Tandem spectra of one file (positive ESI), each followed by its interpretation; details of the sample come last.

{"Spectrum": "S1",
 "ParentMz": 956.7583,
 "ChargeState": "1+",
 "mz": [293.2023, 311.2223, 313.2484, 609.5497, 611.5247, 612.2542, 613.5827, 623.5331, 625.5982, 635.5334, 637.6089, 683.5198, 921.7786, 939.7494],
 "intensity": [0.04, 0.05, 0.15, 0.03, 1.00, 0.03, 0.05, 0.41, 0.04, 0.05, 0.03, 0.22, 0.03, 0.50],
 "assignment": ["", "", "", "", "C40H69NO3+•", "", "", "", "", "C43H71O3+", "", "C43H71O6+", "", ""]}
ID: Best ion formula, uncertain: C62H102NO6+. This scan alone may not settle the call. Eluted at 4108 s.

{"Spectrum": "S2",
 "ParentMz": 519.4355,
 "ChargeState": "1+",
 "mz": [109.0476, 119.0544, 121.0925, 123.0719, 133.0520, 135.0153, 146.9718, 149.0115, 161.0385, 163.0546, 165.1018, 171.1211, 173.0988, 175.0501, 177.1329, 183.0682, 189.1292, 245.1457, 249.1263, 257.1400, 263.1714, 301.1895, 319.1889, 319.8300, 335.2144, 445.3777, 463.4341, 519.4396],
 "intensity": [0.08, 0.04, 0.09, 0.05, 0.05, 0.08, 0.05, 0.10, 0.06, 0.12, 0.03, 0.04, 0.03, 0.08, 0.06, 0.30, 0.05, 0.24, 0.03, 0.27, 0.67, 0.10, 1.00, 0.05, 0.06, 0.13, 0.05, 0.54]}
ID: Composition C33H59O4+; not identified further. This scan alone may not settle the call. Some main peaks are unassigned, so the spectrum may be mixed. Eluted at 4095 s.

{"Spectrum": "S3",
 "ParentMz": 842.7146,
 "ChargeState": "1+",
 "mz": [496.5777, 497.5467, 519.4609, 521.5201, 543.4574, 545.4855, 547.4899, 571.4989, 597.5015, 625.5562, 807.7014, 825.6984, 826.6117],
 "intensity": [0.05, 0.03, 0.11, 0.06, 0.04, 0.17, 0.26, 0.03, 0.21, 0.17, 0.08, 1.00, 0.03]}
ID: Composition C53H96NO6+; not identified further. Eluted at 4073 s.

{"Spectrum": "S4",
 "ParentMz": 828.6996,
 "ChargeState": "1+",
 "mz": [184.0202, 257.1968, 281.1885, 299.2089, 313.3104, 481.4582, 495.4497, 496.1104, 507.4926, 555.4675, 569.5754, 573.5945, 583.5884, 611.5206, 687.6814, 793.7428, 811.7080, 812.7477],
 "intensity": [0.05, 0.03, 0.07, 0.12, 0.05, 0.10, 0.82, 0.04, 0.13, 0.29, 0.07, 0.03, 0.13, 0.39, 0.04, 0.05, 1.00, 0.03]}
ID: Composition C52H94NO6+; not identified further. This scan alone may not settle the call. Eluted at 4058 s.

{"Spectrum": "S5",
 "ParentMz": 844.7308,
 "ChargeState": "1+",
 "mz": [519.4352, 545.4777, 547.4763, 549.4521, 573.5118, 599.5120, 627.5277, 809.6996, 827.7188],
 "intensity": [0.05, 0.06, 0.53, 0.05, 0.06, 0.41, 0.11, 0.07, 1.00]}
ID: Best ion formula, uncertain: C53H98NO6+. This scan alone may not settle the call. Eluted at 4109 s.

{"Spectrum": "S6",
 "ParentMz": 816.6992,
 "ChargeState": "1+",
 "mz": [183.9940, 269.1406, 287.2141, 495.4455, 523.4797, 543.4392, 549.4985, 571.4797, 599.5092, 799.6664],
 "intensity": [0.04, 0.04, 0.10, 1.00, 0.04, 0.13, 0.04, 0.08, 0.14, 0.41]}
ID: Composition C51H94NO6+; not identified further. Eluted at 4081 s.

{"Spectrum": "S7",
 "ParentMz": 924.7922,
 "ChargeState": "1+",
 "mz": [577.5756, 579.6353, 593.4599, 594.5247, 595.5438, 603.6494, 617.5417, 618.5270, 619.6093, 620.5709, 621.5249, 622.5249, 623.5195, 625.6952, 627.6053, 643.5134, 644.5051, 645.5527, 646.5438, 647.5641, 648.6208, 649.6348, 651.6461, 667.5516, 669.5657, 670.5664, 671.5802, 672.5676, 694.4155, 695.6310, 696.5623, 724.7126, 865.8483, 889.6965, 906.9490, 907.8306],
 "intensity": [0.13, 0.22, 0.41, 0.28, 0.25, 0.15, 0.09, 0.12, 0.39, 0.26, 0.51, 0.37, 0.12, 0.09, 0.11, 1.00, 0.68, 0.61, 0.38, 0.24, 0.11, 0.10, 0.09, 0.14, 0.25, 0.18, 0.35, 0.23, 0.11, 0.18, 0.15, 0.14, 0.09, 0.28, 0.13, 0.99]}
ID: Best ion formula, uncertain: C59H106NO6+. Eluted at 4067 s.

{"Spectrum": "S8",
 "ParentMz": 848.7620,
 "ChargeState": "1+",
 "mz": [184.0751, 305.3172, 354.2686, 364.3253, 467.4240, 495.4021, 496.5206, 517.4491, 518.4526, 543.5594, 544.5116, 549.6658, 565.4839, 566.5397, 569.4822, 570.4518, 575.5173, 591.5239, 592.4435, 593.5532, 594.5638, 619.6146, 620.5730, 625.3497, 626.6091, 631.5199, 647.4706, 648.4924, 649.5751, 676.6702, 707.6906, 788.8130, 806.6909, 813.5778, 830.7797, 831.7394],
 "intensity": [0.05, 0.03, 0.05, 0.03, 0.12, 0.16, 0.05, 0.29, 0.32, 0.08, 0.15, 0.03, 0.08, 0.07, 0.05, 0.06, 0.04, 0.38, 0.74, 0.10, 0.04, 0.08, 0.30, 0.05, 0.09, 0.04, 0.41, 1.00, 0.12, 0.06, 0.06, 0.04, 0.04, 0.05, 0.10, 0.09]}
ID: Best ion formula, uncertain: C53H102NO6+. Eluted at 4086 s.

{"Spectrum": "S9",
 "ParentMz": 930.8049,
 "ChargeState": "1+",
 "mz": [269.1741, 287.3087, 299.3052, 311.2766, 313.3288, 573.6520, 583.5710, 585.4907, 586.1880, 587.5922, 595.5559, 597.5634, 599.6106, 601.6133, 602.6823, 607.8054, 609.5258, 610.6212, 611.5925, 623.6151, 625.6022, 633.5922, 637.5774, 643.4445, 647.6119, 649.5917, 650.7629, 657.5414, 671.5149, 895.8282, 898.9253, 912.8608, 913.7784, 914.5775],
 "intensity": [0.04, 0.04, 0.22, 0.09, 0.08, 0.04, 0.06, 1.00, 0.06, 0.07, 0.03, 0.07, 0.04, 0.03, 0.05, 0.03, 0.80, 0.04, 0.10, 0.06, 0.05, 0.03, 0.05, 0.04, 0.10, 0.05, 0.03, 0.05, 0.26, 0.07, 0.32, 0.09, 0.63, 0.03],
 "assignment": ["C15H25O4+", "", "", "", "", "", "", "", "", "", "", "", "C42H79O+", "", "", "", "", "", "C39H79O4+", "", "", "", "", "", "", "", "", "C42H73O5+", "", "", "", "", "C58H105O7+ loss of NH3", ""]}
ID: Best ion formula, uncertain: C58H108NO7+. Eluted at 4096 s.

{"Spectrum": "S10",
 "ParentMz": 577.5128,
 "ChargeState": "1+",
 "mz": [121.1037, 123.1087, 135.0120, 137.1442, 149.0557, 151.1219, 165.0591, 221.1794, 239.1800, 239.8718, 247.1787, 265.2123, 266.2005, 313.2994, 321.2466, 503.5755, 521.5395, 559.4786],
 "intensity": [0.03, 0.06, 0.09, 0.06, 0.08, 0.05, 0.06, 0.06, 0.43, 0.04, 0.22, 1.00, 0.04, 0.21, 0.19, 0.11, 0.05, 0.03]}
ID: Composition C37H69O4+; not identified further. This scan alone may not settle the call. Eluted at 4089 s.

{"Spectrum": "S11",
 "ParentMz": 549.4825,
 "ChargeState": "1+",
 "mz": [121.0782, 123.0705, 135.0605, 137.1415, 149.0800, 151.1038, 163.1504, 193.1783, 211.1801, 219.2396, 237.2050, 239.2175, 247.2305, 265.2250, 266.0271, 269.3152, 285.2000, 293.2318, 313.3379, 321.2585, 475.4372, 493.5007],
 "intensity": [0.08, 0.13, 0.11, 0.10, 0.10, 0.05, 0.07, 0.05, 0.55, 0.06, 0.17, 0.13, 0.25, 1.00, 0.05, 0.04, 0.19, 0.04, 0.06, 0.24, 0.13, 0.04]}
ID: Composition C35H65O4+; not identified further. This scan alone may not settle the call. Some main peaks are unassigned, so the spectrum may be mixed. Eluted at 4081 s.

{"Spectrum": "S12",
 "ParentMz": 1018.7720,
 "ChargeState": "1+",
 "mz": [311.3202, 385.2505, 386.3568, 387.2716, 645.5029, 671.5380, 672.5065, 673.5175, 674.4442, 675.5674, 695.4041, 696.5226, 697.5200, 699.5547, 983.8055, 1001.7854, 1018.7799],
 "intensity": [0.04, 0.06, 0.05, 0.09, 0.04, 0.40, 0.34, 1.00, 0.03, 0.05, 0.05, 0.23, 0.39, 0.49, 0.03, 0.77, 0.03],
 "assignment": ["", "C28H33O+", "", "C21H39O6+", "C40H69O6+", "C46H71O3+", "C45H68O4+•", "", "", "C46H75O3+", "", "C51H68O+•", "C50H67NO+•", "", "", "", "C67H104NO6+ precursor"]}
ID: Composition C67H104NO6+; not identified further. Likely class: Glycerolipids. This scan alone may not settle the call. Eluted at 4055 s.

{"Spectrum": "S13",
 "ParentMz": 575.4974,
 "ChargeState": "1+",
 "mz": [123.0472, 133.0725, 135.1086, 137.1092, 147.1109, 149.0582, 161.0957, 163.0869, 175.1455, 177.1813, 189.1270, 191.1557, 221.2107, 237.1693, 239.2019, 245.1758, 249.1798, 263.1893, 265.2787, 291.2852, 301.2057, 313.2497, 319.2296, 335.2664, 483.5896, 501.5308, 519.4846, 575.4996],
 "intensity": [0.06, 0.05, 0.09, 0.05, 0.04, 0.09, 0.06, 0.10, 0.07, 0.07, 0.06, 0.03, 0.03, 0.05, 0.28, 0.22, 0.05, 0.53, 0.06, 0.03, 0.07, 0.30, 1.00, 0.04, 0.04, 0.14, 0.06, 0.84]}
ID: Composition C37H67O4+; not identified further. This scan alone may not settle the call. Eluted at 4094 s.

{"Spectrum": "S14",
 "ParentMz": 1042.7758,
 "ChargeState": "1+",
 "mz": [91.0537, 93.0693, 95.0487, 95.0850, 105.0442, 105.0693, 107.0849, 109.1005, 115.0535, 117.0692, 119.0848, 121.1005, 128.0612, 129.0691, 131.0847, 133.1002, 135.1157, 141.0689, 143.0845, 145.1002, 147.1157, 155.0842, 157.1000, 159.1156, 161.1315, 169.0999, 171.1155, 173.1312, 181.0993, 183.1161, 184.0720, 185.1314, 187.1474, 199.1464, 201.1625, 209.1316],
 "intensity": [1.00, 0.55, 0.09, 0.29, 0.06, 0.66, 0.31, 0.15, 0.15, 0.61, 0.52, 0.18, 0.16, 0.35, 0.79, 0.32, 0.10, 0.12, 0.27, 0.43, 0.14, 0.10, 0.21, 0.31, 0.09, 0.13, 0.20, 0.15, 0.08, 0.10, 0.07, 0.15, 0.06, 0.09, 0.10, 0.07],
 "assignment": ["C7H7+", "C7H9+", "C6H7O+", "C7H11+", "", "C8H9+", "C8H11+", "C8H13+", "C9H7+", "C9H9+", "C9H11+", "C9H13+", "C10H8+•", "C10H9+", "C10H11+", "C10H13+", "C10H15+", "C11H9+", "C11H11+", "C11H13+", "C11H15+", "C12H11+", "C12H13+", "C12H15+", "C12H17+", "C13H13+", "C13H15+", "C13H17+", "C14H13+", "C14H15+", "", "C14H17+", "C14H19+", "C15H19+", "C15H21+", "C16H17+"]}
ID: C69H104NO6+; most likely C69H100O6 as [M+NH4]+. No structure assigned. Likely class: Glycerolipids. Eluted at 4051 s.

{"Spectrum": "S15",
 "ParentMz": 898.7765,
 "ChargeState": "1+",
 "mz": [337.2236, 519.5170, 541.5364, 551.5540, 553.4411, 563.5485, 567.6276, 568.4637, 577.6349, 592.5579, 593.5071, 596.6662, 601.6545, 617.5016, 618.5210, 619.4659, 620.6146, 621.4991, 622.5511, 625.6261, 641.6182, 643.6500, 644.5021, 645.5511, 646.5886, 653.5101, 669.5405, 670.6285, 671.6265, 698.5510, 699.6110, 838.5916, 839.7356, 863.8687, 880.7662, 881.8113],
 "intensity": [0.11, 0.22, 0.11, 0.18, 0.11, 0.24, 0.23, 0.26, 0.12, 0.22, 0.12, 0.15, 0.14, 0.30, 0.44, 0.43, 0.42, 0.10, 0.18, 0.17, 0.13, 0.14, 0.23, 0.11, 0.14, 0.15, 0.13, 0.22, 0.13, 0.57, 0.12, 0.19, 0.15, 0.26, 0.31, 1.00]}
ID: Best ion formula, uncertain: C57H104NO6+. Eluted at 4056 s.

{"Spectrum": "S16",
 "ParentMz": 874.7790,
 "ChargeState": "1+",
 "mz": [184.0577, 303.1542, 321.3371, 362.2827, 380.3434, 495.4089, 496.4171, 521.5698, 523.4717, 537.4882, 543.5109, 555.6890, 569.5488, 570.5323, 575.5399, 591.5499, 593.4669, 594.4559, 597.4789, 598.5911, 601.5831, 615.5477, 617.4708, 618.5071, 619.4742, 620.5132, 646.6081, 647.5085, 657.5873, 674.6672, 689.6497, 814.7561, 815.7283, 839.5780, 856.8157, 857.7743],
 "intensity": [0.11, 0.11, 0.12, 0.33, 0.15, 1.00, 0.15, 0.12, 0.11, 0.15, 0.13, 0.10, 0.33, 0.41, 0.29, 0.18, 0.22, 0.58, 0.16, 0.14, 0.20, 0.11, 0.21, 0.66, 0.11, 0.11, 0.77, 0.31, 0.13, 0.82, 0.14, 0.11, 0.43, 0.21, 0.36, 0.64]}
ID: Best ion formula, uncertain: C55H104NO6+. Eluted at 4096 s.

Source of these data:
Species: Mus musculus
Method: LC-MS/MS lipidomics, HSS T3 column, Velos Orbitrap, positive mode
Material: lung
Strain: C57BL/6J
Data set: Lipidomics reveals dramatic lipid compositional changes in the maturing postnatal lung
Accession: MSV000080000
